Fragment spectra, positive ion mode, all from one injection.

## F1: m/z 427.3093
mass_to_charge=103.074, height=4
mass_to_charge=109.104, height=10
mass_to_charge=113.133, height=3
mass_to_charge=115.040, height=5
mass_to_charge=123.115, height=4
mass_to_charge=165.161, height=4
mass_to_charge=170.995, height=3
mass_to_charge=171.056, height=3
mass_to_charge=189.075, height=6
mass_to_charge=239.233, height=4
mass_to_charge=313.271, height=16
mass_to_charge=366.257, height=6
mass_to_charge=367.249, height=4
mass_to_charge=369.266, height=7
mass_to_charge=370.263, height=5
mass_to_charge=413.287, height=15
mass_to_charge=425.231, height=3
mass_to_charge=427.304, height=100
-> Best ion formula, uncertain: C24H43O6+. A better scan would help confirm this. tR 377 s.

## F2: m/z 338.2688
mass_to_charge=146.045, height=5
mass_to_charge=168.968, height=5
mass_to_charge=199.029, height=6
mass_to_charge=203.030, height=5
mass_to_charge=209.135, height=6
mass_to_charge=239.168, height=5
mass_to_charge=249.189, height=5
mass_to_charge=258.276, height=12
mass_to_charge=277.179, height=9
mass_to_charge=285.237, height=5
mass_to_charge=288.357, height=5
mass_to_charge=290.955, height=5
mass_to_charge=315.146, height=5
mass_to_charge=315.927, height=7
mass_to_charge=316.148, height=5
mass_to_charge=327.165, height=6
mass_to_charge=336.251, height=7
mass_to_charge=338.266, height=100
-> Best ion formula, uncertain: C20H36NO3+. tR 319 s.

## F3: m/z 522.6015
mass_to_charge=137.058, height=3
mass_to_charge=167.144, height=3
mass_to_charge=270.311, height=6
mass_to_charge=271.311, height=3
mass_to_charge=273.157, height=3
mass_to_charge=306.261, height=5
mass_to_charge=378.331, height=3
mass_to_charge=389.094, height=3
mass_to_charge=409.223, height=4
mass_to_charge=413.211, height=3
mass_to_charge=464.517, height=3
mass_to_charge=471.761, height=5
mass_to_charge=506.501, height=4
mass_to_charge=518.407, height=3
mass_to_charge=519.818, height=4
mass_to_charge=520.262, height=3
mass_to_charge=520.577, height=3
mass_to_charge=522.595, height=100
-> Best ion formula, uncertain: C36H76N+. A better scan would help confirm this. tR 542 s.

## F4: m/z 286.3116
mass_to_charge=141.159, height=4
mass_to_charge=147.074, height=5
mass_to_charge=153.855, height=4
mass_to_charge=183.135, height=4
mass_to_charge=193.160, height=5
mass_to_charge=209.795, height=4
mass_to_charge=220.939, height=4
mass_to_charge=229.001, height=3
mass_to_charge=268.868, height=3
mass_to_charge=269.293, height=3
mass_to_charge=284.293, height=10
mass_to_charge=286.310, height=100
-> Best ion formula, uncertain: C18H40NO+. A better scan would help confirm this. tR 585 s.

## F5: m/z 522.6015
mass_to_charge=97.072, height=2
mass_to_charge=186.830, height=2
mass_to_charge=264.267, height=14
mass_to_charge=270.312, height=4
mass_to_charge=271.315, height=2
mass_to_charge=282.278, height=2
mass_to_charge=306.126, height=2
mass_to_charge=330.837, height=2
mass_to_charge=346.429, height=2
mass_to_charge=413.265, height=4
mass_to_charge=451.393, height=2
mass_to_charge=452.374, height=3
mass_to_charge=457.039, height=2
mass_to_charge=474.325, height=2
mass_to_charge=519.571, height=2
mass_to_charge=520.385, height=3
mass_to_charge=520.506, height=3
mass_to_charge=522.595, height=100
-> Best ion formula, uncertain: C36H76N+. A better scan would help confirm this. tR 608 s.

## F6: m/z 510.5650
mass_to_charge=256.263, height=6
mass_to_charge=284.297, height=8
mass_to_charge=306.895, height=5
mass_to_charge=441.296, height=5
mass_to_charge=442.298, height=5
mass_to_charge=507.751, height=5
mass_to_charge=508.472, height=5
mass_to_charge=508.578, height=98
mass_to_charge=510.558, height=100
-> Best ion formula, uncertain: C34H72NO+. A better scan would help confirm this. tR 638 s.

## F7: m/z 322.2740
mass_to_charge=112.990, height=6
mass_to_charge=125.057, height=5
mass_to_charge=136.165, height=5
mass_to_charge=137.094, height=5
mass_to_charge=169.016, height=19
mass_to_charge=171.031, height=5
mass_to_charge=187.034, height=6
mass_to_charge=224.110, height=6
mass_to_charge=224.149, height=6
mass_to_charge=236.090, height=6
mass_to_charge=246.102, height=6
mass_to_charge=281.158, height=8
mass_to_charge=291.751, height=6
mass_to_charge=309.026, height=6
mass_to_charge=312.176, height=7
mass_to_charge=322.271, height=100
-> Composition C18H37NNaO2+; not identified further. Another ion of the same compound would help confirm this. tR 426 s.

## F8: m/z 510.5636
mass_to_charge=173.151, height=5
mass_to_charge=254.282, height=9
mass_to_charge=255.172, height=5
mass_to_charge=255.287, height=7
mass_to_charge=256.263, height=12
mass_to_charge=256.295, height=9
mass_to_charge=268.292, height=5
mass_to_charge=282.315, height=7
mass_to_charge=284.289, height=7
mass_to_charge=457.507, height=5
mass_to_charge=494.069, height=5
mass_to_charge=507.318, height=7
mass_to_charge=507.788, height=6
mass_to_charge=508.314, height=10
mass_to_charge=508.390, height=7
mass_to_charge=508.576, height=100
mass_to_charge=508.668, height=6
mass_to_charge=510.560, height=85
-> Best ion formula, uncertain: C34H72NO+. A better scan would help confirm this. tR 634 s.

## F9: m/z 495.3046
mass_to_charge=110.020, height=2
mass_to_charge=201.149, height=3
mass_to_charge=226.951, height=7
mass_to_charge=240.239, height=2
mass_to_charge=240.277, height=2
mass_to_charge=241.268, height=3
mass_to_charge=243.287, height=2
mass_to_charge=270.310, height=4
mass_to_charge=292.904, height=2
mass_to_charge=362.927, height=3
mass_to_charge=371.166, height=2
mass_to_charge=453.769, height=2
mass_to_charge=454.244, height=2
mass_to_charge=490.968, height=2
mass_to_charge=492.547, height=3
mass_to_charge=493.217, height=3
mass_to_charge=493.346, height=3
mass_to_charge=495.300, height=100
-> Best ion formula, uncertain: C29H45NaO3P+. Another ion of the same compound would help confirm this. tR 610 s.

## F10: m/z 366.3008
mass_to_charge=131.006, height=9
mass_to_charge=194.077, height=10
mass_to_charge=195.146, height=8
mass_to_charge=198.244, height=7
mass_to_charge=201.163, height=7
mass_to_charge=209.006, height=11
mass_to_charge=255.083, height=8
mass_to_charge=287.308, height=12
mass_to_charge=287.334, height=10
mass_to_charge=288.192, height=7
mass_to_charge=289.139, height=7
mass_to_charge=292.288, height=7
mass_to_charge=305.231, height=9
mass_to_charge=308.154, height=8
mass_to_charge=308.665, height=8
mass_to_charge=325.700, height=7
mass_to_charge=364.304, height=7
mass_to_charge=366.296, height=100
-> Best ion formula, uncertain: C20H41NNaO3+. Another ion of the same compound would help confirm this. tR 409 s.

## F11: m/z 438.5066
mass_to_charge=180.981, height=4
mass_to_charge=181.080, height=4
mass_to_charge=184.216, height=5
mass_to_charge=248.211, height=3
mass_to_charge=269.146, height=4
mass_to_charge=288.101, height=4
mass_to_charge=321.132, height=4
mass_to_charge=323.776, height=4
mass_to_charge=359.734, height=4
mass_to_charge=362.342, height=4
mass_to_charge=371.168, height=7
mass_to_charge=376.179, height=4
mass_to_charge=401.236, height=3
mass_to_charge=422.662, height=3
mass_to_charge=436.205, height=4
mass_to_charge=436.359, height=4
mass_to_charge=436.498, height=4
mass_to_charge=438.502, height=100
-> Best ion formula, uncertain: C30H64N+. A better scan would help confirm this. tR 636 s.

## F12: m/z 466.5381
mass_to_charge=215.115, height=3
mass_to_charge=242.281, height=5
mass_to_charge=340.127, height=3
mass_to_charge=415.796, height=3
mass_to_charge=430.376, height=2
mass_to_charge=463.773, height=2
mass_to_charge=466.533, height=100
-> Best ion formula, uncertain: C32H68N+. A better scan would help confirm this. tR 578 s.

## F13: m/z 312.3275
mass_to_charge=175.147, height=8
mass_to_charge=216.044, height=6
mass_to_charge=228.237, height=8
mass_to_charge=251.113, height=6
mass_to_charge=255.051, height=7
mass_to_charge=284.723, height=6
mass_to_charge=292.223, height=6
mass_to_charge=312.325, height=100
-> Best ion formula, uncertain: C20H42NO+. A better scan would help confirm this. tR 574 s.

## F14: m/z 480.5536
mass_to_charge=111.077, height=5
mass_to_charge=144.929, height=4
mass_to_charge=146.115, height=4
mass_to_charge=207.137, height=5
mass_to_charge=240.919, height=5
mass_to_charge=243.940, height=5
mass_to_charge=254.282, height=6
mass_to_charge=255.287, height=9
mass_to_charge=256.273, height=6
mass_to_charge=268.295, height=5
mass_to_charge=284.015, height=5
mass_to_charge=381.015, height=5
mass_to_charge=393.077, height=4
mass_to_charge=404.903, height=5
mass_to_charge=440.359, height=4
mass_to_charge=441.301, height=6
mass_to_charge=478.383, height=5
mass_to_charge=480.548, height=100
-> Best ion formula, uncertain: C33H70N+. A better scan would help confirm this. tR 662 s.

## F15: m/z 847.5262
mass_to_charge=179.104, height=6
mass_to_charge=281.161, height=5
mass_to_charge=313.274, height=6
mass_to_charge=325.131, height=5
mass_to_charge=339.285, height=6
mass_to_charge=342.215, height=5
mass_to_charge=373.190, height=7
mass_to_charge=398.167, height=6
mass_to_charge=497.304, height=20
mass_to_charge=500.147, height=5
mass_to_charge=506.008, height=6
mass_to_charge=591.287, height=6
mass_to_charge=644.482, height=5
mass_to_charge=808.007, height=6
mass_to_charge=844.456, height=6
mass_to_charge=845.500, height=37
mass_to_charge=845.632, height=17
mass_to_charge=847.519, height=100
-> Best ion formula, uncertain: C46H81KO9P+. Another ion of the same compound would help confirm this. tR 566 s.

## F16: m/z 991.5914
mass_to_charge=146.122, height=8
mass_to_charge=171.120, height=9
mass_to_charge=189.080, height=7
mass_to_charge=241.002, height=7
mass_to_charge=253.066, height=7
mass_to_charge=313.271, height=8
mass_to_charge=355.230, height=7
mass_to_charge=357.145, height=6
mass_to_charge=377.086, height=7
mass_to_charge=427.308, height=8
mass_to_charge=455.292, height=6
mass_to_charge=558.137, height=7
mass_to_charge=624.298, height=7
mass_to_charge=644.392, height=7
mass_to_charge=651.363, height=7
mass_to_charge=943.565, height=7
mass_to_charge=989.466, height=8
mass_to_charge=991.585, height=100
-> Best ion formula, uncertain: C50H80N8NaO11+. Another ion of the same compound would help confirm this. Confidence 0.69. tR 338 s.
Peak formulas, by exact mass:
  m/z 991.585 C50H80N8NaO11+ precursor
  m/z 943.565 C49H76N8NaO9+

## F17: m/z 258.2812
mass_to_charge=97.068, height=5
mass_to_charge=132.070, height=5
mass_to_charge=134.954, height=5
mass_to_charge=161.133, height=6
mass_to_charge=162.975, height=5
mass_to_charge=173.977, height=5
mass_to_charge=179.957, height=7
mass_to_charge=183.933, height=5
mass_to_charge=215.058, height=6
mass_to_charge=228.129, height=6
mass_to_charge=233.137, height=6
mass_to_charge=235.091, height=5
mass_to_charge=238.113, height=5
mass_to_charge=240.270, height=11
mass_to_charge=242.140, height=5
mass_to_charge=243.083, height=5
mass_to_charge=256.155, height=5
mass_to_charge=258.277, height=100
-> Best ion formula, uncertain: C16H36NO+. A better scan would help confirm this. tR 332 s.

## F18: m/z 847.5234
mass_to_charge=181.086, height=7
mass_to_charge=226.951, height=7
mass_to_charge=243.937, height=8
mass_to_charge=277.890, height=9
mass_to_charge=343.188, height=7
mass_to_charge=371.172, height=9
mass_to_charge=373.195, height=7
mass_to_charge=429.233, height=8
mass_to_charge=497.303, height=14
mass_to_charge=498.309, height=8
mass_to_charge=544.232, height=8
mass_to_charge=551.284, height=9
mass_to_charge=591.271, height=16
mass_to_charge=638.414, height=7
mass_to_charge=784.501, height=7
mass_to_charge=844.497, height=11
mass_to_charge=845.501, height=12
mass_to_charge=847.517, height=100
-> Best ion formula, uncertain: C46H81KO9P+. Another ion of the same compound would help confirm this. Confidence 0.62. tR 572 s.
Peak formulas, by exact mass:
  m/z 847.517 C46H81KO9P+ precursor
  m/z 551.284 C28H49KO6P+
  m/z 226.951 C6H5KO5P+
  m/z 181.086 C10H13O3+

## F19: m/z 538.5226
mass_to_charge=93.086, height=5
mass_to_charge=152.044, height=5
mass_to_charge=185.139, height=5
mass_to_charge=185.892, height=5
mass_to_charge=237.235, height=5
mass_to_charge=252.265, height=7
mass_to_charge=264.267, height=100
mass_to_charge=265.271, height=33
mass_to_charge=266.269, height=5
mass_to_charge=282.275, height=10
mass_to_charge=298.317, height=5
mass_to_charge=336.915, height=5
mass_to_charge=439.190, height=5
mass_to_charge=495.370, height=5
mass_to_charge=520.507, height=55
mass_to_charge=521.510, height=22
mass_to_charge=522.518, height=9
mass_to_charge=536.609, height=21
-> Tentatively the lipid Cer 34:1;O2 (C34H67NO3, [M+H]+). A better scan would help confirm this. Confidence 0.69. tR 603 s.
Peak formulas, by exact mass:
  m/z 520.507 C34H66NO2+
  m/z 264.267 C18H34N+

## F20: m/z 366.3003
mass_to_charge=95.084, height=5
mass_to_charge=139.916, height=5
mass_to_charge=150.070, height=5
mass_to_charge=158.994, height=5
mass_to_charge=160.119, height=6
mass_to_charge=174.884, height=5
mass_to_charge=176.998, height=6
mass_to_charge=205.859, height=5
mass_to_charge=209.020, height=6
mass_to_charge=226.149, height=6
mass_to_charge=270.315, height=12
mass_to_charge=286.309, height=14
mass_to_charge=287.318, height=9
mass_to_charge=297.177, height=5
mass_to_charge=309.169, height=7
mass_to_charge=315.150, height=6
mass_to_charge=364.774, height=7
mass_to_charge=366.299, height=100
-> Best ion formula, uncertain: C22H40NO3+. tR 401 s.

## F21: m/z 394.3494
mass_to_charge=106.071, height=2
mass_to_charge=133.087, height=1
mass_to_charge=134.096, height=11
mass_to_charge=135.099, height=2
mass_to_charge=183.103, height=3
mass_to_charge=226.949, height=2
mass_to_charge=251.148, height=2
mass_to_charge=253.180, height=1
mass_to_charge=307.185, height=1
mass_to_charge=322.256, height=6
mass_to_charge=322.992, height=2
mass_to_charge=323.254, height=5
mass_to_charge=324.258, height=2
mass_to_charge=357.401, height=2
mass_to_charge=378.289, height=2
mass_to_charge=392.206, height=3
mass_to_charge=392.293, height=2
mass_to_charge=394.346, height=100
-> Likely DODPA, CC(C)(C)CC(C)(C)c1ccc(Nc2ccc(C(C)(C)CC(C)(C)C)cc2)cc1 (C28H43N, [M+H]+). tR 674 s.

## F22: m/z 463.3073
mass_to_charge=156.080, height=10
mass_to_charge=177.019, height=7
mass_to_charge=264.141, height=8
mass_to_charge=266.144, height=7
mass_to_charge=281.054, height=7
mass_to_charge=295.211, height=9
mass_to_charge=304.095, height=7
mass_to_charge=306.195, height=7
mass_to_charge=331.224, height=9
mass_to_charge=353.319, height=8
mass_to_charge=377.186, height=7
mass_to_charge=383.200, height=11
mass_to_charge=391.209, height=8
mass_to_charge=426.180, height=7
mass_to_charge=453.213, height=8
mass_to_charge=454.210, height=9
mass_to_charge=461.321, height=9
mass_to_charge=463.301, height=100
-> Best ion formula, uncertain: C25H44NaO6+. Another ion of the same compound would help confirm this. tR 382 s.

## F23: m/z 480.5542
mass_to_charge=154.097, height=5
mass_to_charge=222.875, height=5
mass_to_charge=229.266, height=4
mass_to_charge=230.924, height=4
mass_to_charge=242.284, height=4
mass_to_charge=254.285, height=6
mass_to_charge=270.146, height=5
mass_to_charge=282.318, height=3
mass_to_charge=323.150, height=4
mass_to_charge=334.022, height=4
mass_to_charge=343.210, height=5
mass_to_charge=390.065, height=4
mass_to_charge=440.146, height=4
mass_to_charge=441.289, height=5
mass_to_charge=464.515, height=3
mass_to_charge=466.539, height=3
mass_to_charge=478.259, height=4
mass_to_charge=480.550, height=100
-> Best ion formula, uncertain: C33H70N+. A better scan would help confirm this. tR 630 s.

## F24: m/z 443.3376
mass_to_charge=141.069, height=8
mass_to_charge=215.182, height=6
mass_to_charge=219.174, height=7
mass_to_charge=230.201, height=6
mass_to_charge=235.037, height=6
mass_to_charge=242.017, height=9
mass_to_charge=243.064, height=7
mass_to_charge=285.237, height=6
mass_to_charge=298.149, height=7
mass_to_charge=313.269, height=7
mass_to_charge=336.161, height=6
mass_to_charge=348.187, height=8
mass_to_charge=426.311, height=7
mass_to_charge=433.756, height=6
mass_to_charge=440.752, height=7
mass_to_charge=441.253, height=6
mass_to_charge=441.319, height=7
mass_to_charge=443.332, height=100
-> Best ion formula, uncertain: C23H48NaO6+. Another ion of the same compound would help confirm this. tR 438 s.

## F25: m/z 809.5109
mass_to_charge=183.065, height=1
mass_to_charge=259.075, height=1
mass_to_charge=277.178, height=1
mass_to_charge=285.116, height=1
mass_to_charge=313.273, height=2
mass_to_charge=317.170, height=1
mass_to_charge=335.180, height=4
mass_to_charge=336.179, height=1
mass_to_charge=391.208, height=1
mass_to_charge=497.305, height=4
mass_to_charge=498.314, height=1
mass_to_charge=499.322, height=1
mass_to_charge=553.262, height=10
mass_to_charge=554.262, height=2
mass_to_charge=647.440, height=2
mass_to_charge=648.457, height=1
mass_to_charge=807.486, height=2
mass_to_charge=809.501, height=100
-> Best ion formula, uncertain: C46H75NaO8P+. Another ion of the same compound would help confirm this. Confidence 0.52. tR 532 s.
Peak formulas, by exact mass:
  m/z 809.501 C46H75NaO8P+ precursor
  m/z 553.262 C30H43NaO6P+
  m/z 313.273 C19H37O3+

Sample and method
Source: Cyanobacteria
Mass spectrometer: maXis
Preparation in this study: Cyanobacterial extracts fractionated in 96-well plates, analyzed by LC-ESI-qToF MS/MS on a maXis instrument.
Method: LC-ESI-qToF MS/MS, maXis
Data set: Cyanobacteria
